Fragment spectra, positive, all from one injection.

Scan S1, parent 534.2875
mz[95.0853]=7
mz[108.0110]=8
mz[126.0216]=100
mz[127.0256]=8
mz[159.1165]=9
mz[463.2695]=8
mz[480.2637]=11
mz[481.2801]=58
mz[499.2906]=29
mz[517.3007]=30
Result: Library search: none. No confident formula. By mass alone: 159.1165 C12H15+, 95.0853 C7H11+. RT 5.0 min.

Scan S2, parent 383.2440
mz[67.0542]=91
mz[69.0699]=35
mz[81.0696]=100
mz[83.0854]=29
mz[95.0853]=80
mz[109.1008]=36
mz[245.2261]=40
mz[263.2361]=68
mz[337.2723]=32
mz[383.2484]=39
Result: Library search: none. Formula candidates: C22H31N4O2+ (score 0.36, explains 91%). By mass alone: 109.1008 C8H13+, 95.0853 C7H11+, 83.0854 C6H11+, 81.0696 C6H9+, 69.0699 C5H9+, 67.0542 C5H7+. RT 8.4 min.

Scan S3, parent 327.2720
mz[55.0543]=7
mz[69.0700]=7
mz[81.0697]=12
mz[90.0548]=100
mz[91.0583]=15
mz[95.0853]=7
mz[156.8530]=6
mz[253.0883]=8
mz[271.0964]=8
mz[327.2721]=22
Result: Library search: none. No confident formula. By mass alone: 95.0853 C7H11+, 90.0548 C3H8NO2+, 81.0697 C6H9+, 69.0700 C5H9+, 55.0543 C4H7+. RT 8.1 min.

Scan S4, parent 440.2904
mz[51.9124]=5
mz[100.9146]=7
mz[110.0710]=100 (C5H8N3+)
mz[156.0762]=39 (C6H10N3O2+)
mz[440.2897]=56 (C26H38N3O3+ precursor)
Result: Tentatively the lipid FA 20:5 amide of histidine (C26H37N3O3, [M+H]+). RT 6.5 min.

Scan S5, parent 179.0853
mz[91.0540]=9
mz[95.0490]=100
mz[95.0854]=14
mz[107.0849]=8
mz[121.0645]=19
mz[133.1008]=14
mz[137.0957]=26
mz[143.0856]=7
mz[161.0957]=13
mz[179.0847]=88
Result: Tentative composition C14H11+. May be an in-source fragment. Much of the strong signal is not assigned to this ion. RT 5.2 min.

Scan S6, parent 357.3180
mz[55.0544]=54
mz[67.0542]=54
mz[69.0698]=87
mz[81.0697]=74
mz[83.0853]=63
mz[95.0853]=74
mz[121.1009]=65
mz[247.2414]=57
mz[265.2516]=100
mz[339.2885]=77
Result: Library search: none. No confident formula. By mass alone: 121.1009 C9H13+, 95.0853 C7H11+, 83.0853 C6H11+, 81.0697 C6H9+, 69.0698 C5H9+, 67.0542 C5H7+, 55.0544 C4H7+. RT 8.7 min.

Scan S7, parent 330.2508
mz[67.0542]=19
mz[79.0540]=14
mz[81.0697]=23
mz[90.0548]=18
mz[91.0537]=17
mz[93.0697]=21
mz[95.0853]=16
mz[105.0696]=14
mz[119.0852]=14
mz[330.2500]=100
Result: The ion is C22H33O2+. What was isolated is the M+1 isotope of that ion. RT 8.4 min.

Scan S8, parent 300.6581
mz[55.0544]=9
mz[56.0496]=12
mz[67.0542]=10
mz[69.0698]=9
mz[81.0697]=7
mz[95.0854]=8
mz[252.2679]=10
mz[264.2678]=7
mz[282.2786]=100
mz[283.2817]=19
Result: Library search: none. No confident formula. By mass alone: 95.0854 C7H11+, 81.0697 C6H9+, 69.0698 C5H9+, 67.0542 C5H7+, 56.0496 C3H6N+, 55.0544 C4H7+. RT 6.8 min.

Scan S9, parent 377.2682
mz[67.0542]=30 (C5H7+)
mz[79.0541]=27 (C6H7+)
mz[81.0695]=31 (C6H9+)
mz[91.0539]=31 (C7H7+)
mz[93.0698]=28 (C7H9+)
mz[105.0696]=30 (C8H9+)
mz[119.0847]=29 (C9H11+)
mz[131.0851]=27 (C10H11+)
mz[285.2211]=36 (C20H29O+ (C3H8O3 lost))
mz[377.2672]=100 (C23H37O4+ precursor)
Result: Probably MG 20:5, C23H36O4, as [M+H]+. RT 7.9 min.

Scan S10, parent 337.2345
mz[69.0695]=4 (C5H9+)
mz[99.8848]=4
mz[107.0853]=6 (C8H11+)
mz[109.1009]=14 (C8H13+)
mz[127.1116]=22 (C8H15O+)
mz[171.8358]=4
mz[197.1316]=5
mz[201.8720]=4
mz[217.0406]=4
mz[337.2325]=100 (C18H34NaO4+ precursor)
Result: Tentatively the lipid FA 18:1;O2 (C18H34O4, [M+Na]+). Another ion of the same compound would help confirm this. RT 6.7 min.

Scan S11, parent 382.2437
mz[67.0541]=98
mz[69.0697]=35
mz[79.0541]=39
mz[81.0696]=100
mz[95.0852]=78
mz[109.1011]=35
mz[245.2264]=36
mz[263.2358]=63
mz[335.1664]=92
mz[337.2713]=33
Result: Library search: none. No confident formula. By mass alone: 109.1011 C8H13+, 95.0852 C7H11+, 81.0696 C6H9+, 79.0541 C6H7+, 69.0697 C5H9+, 67.0541 C5H7+. RT 8.4 min.

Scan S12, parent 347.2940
mz[67.0541]=24 (C5H7+)
mz[79.0539]=15 (C6H7+)
mz[81.0698]=22 (C6H9+)
mz[93.0696]=29 (C7H9+)
mz[95.0852]=16 (C7H11+)
mz[105.0696]=16 (C8H9+)
mz[107.0850]=18 (C8H11+)
mz[121.1007]=30 (C9H13+)
mz[135.1167]=20 (C10H15+)
mz[347.2932]=100 (C23H39O2+ precursor)
Result: Probably FA 23:4, C23H38O2, as [M+H]+. RT 9.5 min.

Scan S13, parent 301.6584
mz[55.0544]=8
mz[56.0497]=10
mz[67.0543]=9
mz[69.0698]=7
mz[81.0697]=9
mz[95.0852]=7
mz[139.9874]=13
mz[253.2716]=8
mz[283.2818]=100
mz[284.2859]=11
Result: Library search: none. No confident formula. By mass alone: 95.0852 C7H11+, 81.0697 C6H9+, 69.0698 C5H9+, 67.0543 C5H7+, 56.0497 C3H6N+, 55.0544 C4H7+. RT 6.8 min.

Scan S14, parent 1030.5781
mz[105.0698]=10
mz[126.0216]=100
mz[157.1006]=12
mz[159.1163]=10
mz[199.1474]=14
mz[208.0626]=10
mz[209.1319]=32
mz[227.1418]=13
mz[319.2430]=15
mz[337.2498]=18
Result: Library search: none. No confident formula. By mass alone: 159.1163 C12H15+, 157.1006 C12H13+, 105.0698 C8H9+. RT 5.2 min.

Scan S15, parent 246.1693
mz[109.1010]=100 (C8H13+ (C4H11NO4 lost))
mz[123.1164]=18 (C9H15+ (C3H9NO4 lost))
mz[127.1113]=38 (C8H15O+ (C4H9NO3 lost))
mz[137.0957]=10 (C9H13O+ (C3H11NO3 lost))
mz[151.1109]=6 (C10H15O+ (C2H9NO3 lost))
mz[155.1064]=13 (C9H15O2+ (C3H9NO2 lost))
mz[161.0957]=5 (C11H13O+ (CH11NO3 lost))
mz[179.1059]=19 (C11H15O2+ (CH9NO2 lost))
mz[197.1167]=44 (C11H17O3+ (CH7NO lost))
mz[211.1318]=20 (C12H19O3+ (H2O + NH3 lost))
Result: Tentatively the lipid FA 11:2;O2 methyl ester (C12H20O4, [M+NH4]+). RT 5.3 min.

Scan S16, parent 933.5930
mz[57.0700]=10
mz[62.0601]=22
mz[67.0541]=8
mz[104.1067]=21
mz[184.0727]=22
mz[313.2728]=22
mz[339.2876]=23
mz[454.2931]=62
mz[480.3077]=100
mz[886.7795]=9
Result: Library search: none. No confident formula. By mass alone: 104.1067 C5H14NO+, 67.0541 C5H7+, 62.0601 C2H8NO+, 57.0700 C4H9+. Possible markers: 104.1067 (choline). RT 7.7 min.

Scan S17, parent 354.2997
mz[55.0544]=10 (C4H7+)
mz[60.0445]=20 (C2H6NO+)
mz[67.0542]=10 (C5H7+)
mz[69.0698]=14 (C5H9+)
mz[81.0697]=15 (C6H9+)
mz[83.0853]=10 (C6H11+)
mz[95.0853]=13 (C7H11+)
mz[312.2885]=20 (C19H38NO2+ (C2H2O lost))
mz[322.2373]=10
mz[354.2993]=100 (C21H40NO3+ precursor)
Result: C21H40NO3+; most likely C21H39NO3 as [M+H]+. No structure assigned. Class: Fatty Acyls. RT 9.7 min.
Ranked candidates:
- methyl 10-acetamido-9-hydroxyoctadecanoate, CCCCCCCCC(NC(C)=O)C(O)CCCCCCCC(=O)OC as [M+H-H2O]+: 18%
- CCCCCCCCC1N=C(C)OC1CCCCCCCC(=O)OC as [M+H]+: 8%
- methyl 8-[(2S,3R)-1-acetyl-3-octylaziridin-2-yl]octanoate, CCCCCCCCC1C(CCCCCCCC(=O)OC)N1C(C)=O as [M+H]+: 7%
- CCCCCCCCC1OC(C)=NC1CCCCCCCC(=O)OC as [M+H]+: 6%
- other: 61%

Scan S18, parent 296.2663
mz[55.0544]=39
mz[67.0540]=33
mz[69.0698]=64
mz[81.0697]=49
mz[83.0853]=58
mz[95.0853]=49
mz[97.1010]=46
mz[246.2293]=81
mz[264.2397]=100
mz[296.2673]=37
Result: The ion is C19H35O2+. Class: Fatty Acyls. What was isolated is the M+1 isotope of that ion. RT 9.8 min.

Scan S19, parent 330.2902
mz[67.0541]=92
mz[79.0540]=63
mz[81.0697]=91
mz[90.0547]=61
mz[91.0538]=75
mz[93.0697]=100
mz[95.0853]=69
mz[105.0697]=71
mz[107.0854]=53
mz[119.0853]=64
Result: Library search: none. Formula candidates: C21H36N3+ (score 0.24, explains 73%). By mass alone: 119.0853 C9H11+, 107.0854 C8H11+, 105.0697 C8H9+, 95.0853 C7H11+, 93.0697 C7H9+, 91.0538 C7H7+, 90.0547 C3H8NO2+, 81.0697 C6H9+, 79.0540 C6H7+, 67.0541 C5H7+. Possible markers: 91.0538 (benzyl or tropylium). RT 8.5 min.

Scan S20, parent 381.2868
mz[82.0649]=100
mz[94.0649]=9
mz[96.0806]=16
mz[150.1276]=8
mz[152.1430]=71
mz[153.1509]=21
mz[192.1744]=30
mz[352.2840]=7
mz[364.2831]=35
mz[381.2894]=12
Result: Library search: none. No confident formula. By mass alone: 152.1430 C10H18N+, 150.1276 C10H16N+, 96.0806 C6H10N+, 94.0649 C6H8N+, 82.0649 C5H8N+. RT 9.3 min.

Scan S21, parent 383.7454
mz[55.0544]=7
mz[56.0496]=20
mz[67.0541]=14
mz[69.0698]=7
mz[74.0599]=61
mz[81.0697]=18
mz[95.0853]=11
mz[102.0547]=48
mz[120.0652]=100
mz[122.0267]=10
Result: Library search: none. No confident formula. By mass alone: 120.0652 C4H10NO3+, 102.0547 C4H8NO2+, 95.0853 C7H11+, 81.0697 C6H9+, 74.0599 C3H8NO+, 69.0698 C5H9+, 67.0541 C5H7+, 56.0496 C3H6N+, 55.0544 C4H7+. RT 8.4 min.

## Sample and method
Species: Mus musculus
MS platform: Q Exactive
Title: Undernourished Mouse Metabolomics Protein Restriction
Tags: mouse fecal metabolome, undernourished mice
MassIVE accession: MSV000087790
